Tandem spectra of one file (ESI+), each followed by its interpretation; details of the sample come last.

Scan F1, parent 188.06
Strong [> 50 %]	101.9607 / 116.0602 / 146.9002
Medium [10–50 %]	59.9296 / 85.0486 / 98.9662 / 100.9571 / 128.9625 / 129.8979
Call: Reads as inorganic or metal-containing ion. This scan alone may not settle the call. (p = 0.78). Retention 14.3 min.

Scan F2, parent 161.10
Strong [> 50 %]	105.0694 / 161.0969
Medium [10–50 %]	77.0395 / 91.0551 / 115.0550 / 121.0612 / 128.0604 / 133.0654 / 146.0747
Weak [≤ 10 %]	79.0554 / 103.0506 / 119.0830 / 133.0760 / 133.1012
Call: No confident match or formula. Retention 14.2 min.

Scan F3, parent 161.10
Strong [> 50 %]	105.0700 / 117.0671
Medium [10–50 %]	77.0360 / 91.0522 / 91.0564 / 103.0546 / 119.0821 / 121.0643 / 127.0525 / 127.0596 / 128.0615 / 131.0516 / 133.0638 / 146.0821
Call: Not annotated. Retention 14.3 min.

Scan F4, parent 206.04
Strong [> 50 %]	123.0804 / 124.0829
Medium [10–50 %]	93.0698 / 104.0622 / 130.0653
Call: By mass alone: 130.0653 C9H8N+. Commonly read as 130.0653 (indole methylene), though other structures fit. Retention 14.3 min.

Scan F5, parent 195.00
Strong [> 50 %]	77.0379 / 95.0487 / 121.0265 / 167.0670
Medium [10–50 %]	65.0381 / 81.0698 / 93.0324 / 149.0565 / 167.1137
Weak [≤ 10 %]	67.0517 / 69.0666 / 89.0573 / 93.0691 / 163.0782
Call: Unknown. Retention 14.2 min.

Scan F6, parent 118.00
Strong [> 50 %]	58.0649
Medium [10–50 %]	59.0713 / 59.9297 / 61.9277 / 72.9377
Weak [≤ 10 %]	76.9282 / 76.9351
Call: Reads as inorganic or metal-containing ion. This scan alone may not settle the call. (p = 0.78). Retention 14.2 min.

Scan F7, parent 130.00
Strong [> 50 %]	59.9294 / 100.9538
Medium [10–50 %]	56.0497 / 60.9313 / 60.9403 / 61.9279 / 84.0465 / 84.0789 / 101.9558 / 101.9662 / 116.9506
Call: Reads as inorganic or metal-containing ion. (p = 0.80). Retention 14.2 min.

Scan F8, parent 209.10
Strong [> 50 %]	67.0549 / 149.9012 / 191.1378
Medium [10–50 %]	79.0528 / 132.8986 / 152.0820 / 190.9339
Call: Reads as inorganic or metal-containing ion. This scan alone may not settle the call. (p = 0.78). Retention 14.2 min.

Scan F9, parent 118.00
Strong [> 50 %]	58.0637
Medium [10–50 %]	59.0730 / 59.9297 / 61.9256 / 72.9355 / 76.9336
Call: Reads as inorganic or metal-containing ion. This scan alone may not settle the call. (p = 0.78). Retention 14.3 min.

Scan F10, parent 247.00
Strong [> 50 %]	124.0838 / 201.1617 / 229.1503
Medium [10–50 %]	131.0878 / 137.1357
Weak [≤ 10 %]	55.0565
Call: Reads as inorganic or metal-containing ion. This scan alone may not settle the call. (p = 0.78). Retention 14.2 min.

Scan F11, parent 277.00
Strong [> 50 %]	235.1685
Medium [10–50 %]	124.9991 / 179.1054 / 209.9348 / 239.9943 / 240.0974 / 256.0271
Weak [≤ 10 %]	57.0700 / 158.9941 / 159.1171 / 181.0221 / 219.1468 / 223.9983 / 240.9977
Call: By mass alone: 57.0700 C4H9+. Retention 14.2 min.

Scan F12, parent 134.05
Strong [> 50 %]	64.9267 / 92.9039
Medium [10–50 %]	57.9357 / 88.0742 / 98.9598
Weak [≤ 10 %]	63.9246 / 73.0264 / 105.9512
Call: Reads as inorganic or metal-containing ion. (p = 0.80). Retention 14.2 min.

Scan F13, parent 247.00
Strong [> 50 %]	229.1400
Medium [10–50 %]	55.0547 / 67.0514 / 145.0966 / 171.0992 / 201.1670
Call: Reads as inorganic or metal-containing ion. This scan alone may not settle the call. (p = 0.78). Retention 14.2 min.

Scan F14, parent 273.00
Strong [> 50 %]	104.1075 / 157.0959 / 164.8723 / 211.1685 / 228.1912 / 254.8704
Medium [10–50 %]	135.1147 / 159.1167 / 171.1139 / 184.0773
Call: Unknown. Retention 14.2 min.

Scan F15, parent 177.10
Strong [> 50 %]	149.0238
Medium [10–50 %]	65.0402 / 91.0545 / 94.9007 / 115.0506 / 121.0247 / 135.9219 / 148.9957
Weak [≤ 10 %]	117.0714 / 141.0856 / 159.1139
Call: By mass alone: 115.0506 C4H7N2O2+. Retention 14.3 min.

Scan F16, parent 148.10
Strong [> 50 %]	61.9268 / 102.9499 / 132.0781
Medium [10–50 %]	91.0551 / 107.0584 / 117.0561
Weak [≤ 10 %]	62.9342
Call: Reads as inorganic or metal-containing ion. This scan alone may not settle the call. (p = 0.78). Retention 14.3 min.

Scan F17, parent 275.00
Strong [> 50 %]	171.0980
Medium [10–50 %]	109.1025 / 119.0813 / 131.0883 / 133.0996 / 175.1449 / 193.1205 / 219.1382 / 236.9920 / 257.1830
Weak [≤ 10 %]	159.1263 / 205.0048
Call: Reads as inorganic or metal-containing ion. This scan alone may not settle the call. (p = 0.78). Retention 14.2 min.

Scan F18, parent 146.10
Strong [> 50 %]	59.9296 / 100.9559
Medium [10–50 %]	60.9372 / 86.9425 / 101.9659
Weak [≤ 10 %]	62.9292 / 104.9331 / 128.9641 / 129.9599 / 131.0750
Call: Reads as inorganic or metal-containing ion. (p = 0.80). Retention 14.3 min.

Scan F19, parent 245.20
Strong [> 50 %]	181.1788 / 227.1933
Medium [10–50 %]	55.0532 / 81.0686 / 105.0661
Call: Reads as inorganic or metal-containing ion. This scan alone may not settle the call. (p = 0.78). Retention 14.2 min.

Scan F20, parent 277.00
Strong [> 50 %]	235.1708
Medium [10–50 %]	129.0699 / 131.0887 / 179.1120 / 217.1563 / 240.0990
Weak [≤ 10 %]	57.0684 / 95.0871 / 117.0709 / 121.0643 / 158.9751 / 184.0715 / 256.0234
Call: By mass alone: 121.0643 C8H9O+. Retention 14.3 min.

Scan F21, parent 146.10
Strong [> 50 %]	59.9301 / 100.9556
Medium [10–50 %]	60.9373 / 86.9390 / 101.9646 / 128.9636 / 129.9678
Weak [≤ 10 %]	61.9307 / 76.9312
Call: Reads as inorganic or metal-containing ion. (p = 0.80). Retention 14.2 min.

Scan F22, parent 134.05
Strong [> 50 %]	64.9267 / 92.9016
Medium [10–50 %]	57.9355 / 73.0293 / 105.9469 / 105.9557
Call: Reads as inorganic or metal-containing ion. (p = 0.80). Retention 14.3 min.

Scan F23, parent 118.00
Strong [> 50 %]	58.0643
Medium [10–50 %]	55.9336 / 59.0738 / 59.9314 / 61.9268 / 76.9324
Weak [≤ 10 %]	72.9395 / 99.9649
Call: Reads as inorganic or metal-containing ion. This scan alone may not settle the call. (p = 0.78). Retention 14.2 min.

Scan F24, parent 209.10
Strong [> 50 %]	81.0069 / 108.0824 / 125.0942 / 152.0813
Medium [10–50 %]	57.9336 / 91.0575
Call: Reads as inorganic or metal-containing ion. This scan alone may not settle the call. (p = 0.78). Retention 14.2 min.

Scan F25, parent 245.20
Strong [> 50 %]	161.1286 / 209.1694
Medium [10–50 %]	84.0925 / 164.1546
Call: Reads as inorganic or metal-containing ion. This scan alone may not settle the call. (p = 0.78). Retention 14.2 min.

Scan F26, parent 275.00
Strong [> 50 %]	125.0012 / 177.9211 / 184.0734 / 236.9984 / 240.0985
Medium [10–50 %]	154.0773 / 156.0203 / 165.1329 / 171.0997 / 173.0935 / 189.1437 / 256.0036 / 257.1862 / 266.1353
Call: Reads as inorganic or metal-containing ion. This scan alone may not settle the call. (p = 0.78). Retention 14.2 min.

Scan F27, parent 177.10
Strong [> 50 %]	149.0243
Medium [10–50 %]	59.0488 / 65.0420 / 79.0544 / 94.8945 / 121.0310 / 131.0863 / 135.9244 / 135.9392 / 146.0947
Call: By mass alone: 79.0544 C6H7+, 59.0488 C3H7O+. Retention 14.2 min.

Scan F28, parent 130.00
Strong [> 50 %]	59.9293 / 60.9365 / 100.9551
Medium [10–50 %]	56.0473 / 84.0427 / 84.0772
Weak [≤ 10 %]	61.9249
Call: Reads as inorganic or metal-containing ion. (p = 0.80). Retention 14.3 min.

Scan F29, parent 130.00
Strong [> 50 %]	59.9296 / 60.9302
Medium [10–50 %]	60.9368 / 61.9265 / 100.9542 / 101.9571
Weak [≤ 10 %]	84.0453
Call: Reads as inorganic or metal-containing ion. (p = 0.80). Retention 14.2 min.

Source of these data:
Organism or sample type: Mus musculus
Acquired on: ABI Sciex 5600 TripleTOF
Genotype: Ahr heterozygous (Ahr+/-)
Treatment: none (chow diet)
Material: serum
Sample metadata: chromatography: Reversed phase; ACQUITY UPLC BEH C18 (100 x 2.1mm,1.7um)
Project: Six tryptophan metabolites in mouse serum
